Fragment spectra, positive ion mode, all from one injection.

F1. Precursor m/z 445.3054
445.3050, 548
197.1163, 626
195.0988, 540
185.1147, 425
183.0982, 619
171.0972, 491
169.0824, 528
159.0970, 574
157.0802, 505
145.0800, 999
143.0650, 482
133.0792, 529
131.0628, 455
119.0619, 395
Unknown. RT 4.7 min.

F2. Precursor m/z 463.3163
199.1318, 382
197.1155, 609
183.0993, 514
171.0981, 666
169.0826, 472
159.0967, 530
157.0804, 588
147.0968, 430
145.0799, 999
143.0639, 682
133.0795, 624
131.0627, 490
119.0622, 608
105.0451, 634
By mass alone: 105.0451 C6H5N2+. RT 4.9 min.

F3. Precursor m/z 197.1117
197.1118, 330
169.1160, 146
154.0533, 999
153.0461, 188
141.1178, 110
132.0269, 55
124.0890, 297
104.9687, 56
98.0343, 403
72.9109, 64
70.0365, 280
Losses from the precursor: CO to 169.1160. RT 5.1 min.

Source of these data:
Sample origin: Bacillus sp.
MS platform: impact HD
Preparation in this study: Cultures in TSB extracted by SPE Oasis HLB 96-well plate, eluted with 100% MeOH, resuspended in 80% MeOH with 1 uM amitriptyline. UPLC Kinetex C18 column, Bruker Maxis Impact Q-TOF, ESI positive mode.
Setting: human skin isolate
Extract: SPE HLB, 100% MeOH elution
Medium: TSB
Material: culture extract of skin isolate
Dataset: Human Skin Microbiome Isolates
